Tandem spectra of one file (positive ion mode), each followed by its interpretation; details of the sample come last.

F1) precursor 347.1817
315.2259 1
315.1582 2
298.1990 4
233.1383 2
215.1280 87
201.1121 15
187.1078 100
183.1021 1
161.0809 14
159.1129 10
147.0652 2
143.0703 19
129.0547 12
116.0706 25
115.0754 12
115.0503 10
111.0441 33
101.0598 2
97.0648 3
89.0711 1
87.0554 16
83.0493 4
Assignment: By mass alone: 159.1129 C7H15N2O2+, 143.0703 C7H11O3+, 129.0547 C6H9O3+, 116.0706 C5H10NO2+, 115.0754 C6H11O2+, 115.0503 C4H7N2O2+, 111.0441 C6H7O2+, 87.0554 C3H7N2O+. RT 6.1 min.

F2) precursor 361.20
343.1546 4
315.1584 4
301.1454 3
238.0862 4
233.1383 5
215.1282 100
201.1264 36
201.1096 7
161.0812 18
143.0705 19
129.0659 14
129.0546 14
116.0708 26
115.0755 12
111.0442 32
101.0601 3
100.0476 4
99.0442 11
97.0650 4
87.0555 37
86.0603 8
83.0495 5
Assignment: By mass alone: 161.0812 C7H13O4+, 143.0705 C7H11O3+, 129.0659 C5H9N2O2+, 129.0546 C6H9O3+, 116.0708 C5H10NO2+, 115.0755 C6H11O2+, 111.0442 C6H7O2+, 99.0442 C5H7O2+, 87.0555 C3H7N2O+, 86.0603 C4H8NO+, 83.0495 C5H7O+. RT 6.2 min.

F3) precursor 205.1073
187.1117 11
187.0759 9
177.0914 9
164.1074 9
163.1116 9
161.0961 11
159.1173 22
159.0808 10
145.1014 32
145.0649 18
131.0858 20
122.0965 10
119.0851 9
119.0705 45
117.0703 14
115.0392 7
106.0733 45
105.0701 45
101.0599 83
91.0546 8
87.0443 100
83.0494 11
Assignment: By mass alone: 122.0965 C8H12N+, 119.0705 C5H11O3+, 115.0392 C5H7O3+, 101.0599 C5H9O2+, 87.0443 C4H7O2+, 83.0494 C5H7O+. RT 6.2 min.

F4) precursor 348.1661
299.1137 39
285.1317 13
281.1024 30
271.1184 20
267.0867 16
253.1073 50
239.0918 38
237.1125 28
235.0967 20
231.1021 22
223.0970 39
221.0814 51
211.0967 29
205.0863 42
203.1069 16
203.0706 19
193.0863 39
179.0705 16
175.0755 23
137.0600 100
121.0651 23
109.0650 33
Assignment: By mass alone: 121.0651 C8H9O+, 109.0650 C7H9O+. RT 6.4 min.

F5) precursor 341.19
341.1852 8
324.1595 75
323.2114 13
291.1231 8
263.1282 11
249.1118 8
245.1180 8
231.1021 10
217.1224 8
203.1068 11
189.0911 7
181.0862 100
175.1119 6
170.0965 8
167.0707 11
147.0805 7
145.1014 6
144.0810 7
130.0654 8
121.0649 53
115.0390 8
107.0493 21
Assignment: By mass alone: 145.1014 C11H13+, 130.0654 C9H8N+, 121.0649 C8H9O+, 115.0390 C5H7O3+, 107.0493 C7H7O+. RT 6.4 min.

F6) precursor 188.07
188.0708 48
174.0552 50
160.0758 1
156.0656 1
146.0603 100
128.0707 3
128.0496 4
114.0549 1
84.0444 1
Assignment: Unknown. RT 6.5 min.

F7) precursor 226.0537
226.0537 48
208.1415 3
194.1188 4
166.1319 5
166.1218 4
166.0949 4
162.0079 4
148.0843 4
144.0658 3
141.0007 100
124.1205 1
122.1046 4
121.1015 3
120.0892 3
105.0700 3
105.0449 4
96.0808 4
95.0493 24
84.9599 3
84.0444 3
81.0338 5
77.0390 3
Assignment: By mass alone: 95.0493 C6H7O+. RT 6.6 min.

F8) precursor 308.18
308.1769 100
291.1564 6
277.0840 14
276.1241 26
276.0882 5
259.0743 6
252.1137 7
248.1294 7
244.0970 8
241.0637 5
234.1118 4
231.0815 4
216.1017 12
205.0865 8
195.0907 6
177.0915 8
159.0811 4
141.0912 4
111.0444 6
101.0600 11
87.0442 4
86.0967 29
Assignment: By mass alone: 141.0912 C8H13O2+, 101.0600 C5H9O2+, 87.0442 C4H7O2+, 86.0967 C5H12N+. Often a marker: 86.0967 (leucine or isoleucine immonium); isomers are possible. RT 6.7 min.

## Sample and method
Source given for the study: environmental samples
Mass spectrometer: Q Exactive
Study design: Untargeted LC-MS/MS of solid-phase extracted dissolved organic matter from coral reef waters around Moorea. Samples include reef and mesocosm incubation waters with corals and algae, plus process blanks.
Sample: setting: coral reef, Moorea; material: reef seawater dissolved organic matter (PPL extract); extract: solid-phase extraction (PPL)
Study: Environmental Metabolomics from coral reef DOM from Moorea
